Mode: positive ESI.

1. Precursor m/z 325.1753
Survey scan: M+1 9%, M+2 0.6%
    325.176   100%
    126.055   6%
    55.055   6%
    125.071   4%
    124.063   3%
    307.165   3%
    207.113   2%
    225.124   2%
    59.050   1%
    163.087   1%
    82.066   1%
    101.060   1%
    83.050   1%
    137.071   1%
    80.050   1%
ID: Best ion formula, uncertain: C16H25N2O5+. The call may need more than this one scan. Confidence 0.68. It comes off at 546 s.
Assigned peaks: 325.176 C16H25N2O5+ (precursor); 307.165 C16H23N2O4+ (loss of H2O); 225.124 C11H17N2O3+; 207.113 C11H15N2O2+; 163.087 C9H11N2O+; 137.071 C7H9N2O+; 126.055 C6H8NO2+; 125.071 C6H9N2O+; 124.063 C6H8N2O+•; 101.060 C5H9O2+; 83.050 C5H7O+; 82.066 C5H8N+; 80.050 C5H6N+; 59.050 C3H7O+; 55.055 C4H7+

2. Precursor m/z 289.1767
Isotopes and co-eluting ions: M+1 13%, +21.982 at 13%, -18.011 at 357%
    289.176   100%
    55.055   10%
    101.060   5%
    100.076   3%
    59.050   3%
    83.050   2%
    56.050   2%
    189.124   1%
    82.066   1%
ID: Ranked ion formulas (unconfirmed): C13H25N2O5+ (score 0.75, explains 100%). If right, neutral C13H24N2O5, [M+H]+. Assuming C13H25N2O5+: fragments: 189.124 C8H17N2O3+, 101.060 C5H9O2+, 100.076 C5H10NO+, 83.050 C5H7O+, 82.066 C5H8N+, 59.050 C3H7O+, 56.050 C3H6N+, 55.055 C4H7+. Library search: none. It comes off at 554 s.

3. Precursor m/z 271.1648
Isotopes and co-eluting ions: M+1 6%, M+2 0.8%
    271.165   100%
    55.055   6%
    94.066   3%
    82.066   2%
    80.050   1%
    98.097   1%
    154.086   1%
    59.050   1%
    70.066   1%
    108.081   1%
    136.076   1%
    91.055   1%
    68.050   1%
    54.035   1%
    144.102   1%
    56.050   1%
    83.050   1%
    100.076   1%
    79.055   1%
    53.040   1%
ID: Best ion formula, uncertain: C13H23N2O4+. Confidence 0.55. It comes off at 554 s.
Candidates for C13H22N2O4 [M+H]+, with the chance of each: 0.20 O=C(O)CCCCN=CCC=NCCCCC(=O)O (in silico); 0.80 not listed
Assigned peaks: 271.165 C13H23N2O4+ (precursor); 154.086 C8H12NO2+; 144.102 C7H14NO2+; 136.076 C8H10NO+; 108.081 C7H10N+; 100.076 C5H10NO+; 98.097 C6H12N+; 94.066 C6H8N+; 91.055 C7H7+; 83.050 C5H7O+; 82.066 C5H8N+; 80.050 C5H6N+; 79.055 C6H7+; 70.066 C4H8N+; 68.050 C4H6N+; 59.050 C3H7O+; 56.050 C3H6N+; 55.055 C4H7+; 54.035 C3H4N+; 53.040 C4H5+

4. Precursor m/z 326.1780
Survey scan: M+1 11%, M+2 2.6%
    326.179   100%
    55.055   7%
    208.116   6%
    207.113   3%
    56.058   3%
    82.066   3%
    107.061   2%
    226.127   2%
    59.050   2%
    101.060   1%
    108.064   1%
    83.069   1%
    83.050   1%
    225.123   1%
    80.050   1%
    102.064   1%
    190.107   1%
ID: By mass alone: 107.061 C6H7N2+, 101.060 C5H9O2+, 83.050 C5H7O+, 82.066 C5H8N+, 80.050 C5H6N+, 59.050 C3H7O+, 55.055 C4H7+. No confident formula. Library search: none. It comes off at 558 s.

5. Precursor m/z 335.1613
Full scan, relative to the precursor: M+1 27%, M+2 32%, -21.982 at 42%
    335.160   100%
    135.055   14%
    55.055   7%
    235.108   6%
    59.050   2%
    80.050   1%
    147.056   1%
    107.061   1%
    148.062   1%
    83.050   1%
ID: By mass alone: 80.050 C5H6N+, 55.055 C4H7+. No confident formula. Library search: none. It comes off at 563 s.

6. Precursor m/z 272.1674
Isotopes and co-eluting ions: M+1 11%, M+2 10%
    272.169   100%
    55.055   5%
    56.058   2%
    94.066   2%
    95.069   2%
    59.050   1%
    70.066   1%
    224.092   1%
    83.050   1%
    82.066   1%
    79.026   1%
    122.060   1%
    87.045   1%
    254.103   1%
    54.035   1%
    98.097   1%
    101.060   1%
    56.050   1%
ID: By mass alone: 101.060 C5H9O2+, 98.097 C6H12N+, 94.066 C6H8N+, 87.045 C4H7O2+, 83.050 C5H7O+, 82.066 C5H8N+, 70.066 C4H8N+, 56.050 C3H6N+, 55.055 C4H7+. Commonly read as 70.066 (proline immonium), though other structures fit. No confident formula. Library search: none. It comes off at 565 s.

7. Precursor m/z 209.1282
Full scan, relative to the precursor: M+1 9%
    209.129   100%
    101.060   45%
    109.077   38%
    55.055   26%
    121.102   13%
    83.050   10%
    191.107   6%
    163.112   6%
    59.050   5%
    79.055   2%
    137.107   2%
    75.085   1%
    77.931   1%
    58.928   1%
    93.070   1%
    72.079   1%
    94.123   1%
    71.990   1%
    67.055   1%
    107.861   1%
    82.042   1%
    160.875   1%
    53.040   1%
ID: Best ion formula, uncertain: C11H17N2O2+. Confidence 0.82. It comes off at 566 s.
Assigned peaks: 209.129 C11H17N2O2+ (precursor); 121.102 C9H13+ (loss of C2H4N2O2); 109.077 C6H9N2+; 101.060 C5H9O2+; 83.050 C5H7O+; 79.055 C6H7+; 59.050 C3H7O+; 55.055 C4H7+

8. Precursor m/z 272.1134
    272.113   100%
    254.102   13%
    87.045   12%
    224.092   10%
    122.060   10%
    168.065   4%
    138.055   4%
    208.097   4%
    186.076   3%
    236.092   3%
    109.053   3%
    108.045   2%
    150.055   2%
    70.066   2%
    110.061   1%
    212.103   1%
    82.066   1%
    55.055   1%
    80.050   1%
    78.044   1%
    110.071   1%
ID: Best ion formula, uncertain: C12H18NO6+. Confidence 0.71. The spectrum may be mixed. It comes off at 576 s.
Assigned peaks: 272.113 C12H18NO6+ (precursor); 254.102 C12H16NO5+ (loss of H2O); 236.092 C12H14NO4+ (loss of 2 H2O); 224.092 C11H14NO4+ (loss of CH4O2); 208.097 C11H14NO3+ (loss of CH2O2 + H2O); 186.076 C8H12NO4+ (loss of C4H6O2); 168.065 C8H10NO3+; 150.055 C8H8NO2+; 138.055 C7H8NO2+; 122.060 C7H8NO+; 110.061 C6H8NO+; 109.053 C6H7NO+•; 108.045 C6H6NO+; 87.045 C4H7O2+; 82.066 C5H8N+; 80.050 C5H6N+; 70.066 C4H8N+; 55.055 C4H7+

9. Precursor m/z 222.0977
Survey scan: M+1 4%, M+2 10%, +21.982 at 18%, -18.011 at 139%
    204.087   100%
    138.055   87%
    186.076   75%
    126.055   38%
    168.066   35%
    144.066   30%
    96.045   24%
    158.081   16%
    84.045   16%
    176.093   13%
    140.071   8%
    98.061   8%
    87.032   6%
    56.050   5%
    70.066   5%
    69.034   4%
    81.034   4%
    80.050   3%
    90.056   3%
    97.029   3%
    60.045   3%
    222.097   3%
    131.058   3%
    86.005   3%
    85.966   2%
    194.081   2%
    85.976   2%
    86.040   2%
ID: [M+H]+ of C8H15NO6; probably N-acetylglucosamine, CC(=O)NC1C(O)OC(CO)C(O)C1O or a near isomer. Confidence 0.73. It comes off at 583 s.
Assigned peaks: 222.097 C8H16NO6+ (precursor); 204.087 C8H14NO5+ (loss of H2O); 186.076 C8H12NO4+ (loss of 2 H2O); 176.093 C7H14NO4+ (loss of CH2O2); 168.066 C8H10NO3+ (loss of 3 H2O); 158.081 C7H12NO3+ (loss of CH2O2 + H2O); 144.066 C6H10NO3+ (loss of C2H6O3); 140.071 C7H10NO2+ (loss of CH6O4); 138.055 C7H8NO2+ (loss of CH8O4); 126.055 C6H8NO2+ (loss of C2H8O4); 98.061 C5H8NO+; 96.045 C5H6NO+; 84.045 C4H6NO+; 70.066 C4H8N+; 56.050 C3H6N+

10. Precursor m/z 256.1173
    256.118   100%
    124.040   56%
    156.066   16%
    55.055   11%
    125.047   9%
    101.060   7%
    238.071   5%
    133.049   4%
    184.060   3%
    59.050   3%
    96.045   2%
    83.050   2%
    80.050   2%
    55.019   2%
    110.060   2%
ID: By mass alone: 124.040 C6H6NO2+, 101.060 C5H9O2+, 55.055 C4H7+. No confident formula. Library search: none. The spectrum may be mixed. It comes off at 585 s.

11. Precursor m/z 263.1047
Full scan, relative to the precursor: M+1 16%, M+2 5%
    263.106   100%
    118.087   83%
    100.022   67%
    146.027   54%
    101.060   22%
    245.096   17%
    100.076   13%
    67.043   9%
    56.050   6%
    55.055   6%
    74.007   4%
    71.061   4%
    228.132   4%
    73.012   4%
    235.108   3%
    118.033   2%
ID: Precursor loses H2O to 245.096. By mass alone: 118.087 C5H12NO2+, 101.060 C5H9O2+, 100.076 C5H10NO+, 56.050 C3H6N+, 55.055 C4H7+. No confident formula. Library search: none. It comes off at 591 s.

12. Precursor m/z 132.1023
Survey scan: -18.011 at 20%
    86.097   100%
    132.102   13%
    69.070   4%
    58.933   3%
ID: Likely formula C6H13NO2 ([M+H]+, ion C6H14NO2+). Likely class: Carboxylic acids and derivatives. Confidence 0.77. It comes off at 594 s.
Candidates for C6H13NO2 [M+H]+, with the chance of each: 0.30 Norleucine, CCCCC(N)C(=O)O; 0.14 Leucine, CC(C)CC(N)C(=O)O; 0.04 Isoleucine, CCC(C)C(N)C(=O)O; 0.52 not listed
Assigned peaks: 132.102 C6H14NO2+ (precursor); 86.097 C5H12N+ (loss of CH2O2)

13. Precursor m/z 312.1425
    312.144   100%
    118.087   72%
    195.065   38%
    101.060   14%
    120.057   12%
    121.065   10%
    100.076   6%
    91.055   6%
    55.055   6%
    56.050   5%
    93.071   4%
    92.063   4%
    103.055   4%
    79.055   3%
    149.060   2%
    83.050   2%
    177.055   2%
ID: Best ion formula, uncertain: C15H22NO6+. Confidence 0.66. The spectrum may be mixed. It comes off at 600 s.
Assigned peaks: 312.144 C15H22NO6+ (precursor); 195.065 C10H11O4+; 121.065 C8H9O+; 120.057 C8H8O+•; 118.087 C5H12NO2+; 103.055 C8H7+; 101.060 C5H9O2+; 100.076 C5H10NO+; 93.071 C7H9+; 91.055 C7H7+; 79.055 C6H7+; 56.050 C3H6N+; 55.055 C4H7+

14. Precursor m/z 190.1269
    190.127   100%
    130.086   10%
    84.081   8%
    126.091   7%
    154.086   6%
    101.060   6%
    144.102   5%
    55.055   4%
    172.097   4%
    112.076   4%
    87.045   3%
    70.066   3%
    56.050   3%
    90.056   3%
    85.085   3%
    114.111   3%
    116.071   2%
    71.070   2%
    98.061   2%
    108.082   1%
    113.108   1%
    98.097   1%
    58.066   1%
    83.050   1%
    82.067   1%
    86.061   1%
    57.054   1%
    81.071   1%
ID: Likely formula C8H16N2O3 ([M+H]+, ion C8H17N2O3+). What was isolated is the M+1 isotope of that ion. Confidence 0.84. The spectrum may be mixed. It comes off at 622 s.

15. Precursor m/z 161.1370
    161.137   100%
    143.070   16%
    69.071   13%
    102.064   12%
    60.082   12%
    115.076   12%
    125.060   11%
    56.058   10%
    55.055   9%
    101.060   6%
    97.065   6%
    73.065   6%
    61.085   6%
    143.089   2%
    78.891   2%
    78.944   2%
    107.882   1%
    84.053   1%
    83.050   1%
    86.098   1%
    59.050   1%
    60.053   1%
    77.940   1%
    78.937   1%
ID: Precursor loses C3H9N to 102.064. No confident formula. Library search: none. It comes off at 630 s.

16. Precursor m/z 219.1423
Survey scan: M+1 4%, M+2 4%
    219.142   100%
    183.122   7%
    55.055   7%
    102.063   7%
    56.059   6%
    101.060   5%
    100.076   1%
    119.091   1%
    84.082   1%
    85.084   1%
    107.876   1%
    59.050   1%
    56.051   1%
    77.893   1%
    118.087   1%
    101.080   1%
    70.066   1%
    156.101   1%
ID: Precursor loses 2 H2O to 183.122. By mass alone: 101.060 C5H9O2+. No confident formula. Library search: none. It comes off at 633 s.

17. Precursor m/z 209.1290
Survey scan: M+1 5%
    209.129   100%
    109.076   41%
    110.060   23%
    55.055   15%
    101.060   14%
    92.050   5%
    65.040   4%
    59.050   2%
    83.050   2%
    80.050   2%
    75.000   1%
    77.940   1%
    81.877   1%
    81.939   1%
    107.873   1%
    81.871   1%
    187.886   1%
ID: Best ion formula, uncertain: C11H17N2O2+. Confidence 0.82. It comes off at 637 s.
Assigned peaks: 209.129 C11H17N2O2+ (precursor); 110.060 C6H8NO+ (loss of C5H9NO); 109.076 C6H9N2+; 101.060 C5H9O2+; 92.050 C6H6N+; 83.050 C5H7O+; 65.040 C5H5+; 59.050 C3H7O+; 55.055 C4H7+

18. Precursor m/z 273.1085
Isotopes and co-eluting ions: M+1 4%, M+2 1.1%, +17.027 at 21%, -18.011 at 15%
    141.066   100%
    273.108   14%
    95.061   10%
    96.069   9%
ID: Best ion formula, uncertain: C11H17N2O6+. Confidence 0.67. It comes off at 642 s.
Assigned peaks: 273.108 C11H17N2O6+ (precursor); 141.066 C6H9N2O2+; 95.061 C5H7N2+

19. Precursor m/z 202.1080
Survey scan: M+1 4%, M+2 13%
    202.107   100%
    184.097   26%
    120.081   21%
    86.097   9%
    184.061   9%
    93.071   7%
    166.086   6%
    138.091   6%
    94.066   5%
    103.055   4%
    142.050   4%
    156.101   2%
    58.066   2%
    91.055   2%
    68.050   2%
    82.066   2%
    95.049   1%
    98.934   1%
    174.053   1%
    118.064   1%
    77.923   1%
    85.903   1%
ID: Likely formula C9H15NO4 ([M+H]+, ion C9H16NO4+). Confidence 0.71. It comes off at 642 s.
Assigned peaks: 202.107 C9H16NO4+ (precursor); 184.097 C9H14NO3+ (loss of H2O); 166.086 C9H12NO2+ (loss of 2 H2O); 142.050 C6H8NO3+ (loss of C3H8O); 138.091 C8H12NO+ (loss of CH2O2 + H2O); 120.081 C8H10N+ (loss of CH6O4); 103.055 C8H7+ (loss of CH9NO4); 95.049 C6H7O+; 94.066 C6H8N+; 93.071 C7H9+; 91.055 C7H7+; 86.097 C5H12N+; 82.066 C5H8N+; 68.050 C4H6N+; 58.066 C3H8N+

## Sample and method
Source: Homo sapiens
Mass spectrometer: Thermo Q Exactive HF hybrid Orbitrap
Study design: Global polar stool metabolomics in children at high risk of peanut allergy, comparing those who developed peanut allergy with those who stayed tolerant. Stool was sampled in infancy and again in mid-childhood from the same children.
Sample: material: feces; clinical group: peanut allergic; chromatography: HILIC; SeQuant ZIC-pHILIC (150 x 2.1 mm,5um); allergic infant: Allergic 8 yrs
Dataset: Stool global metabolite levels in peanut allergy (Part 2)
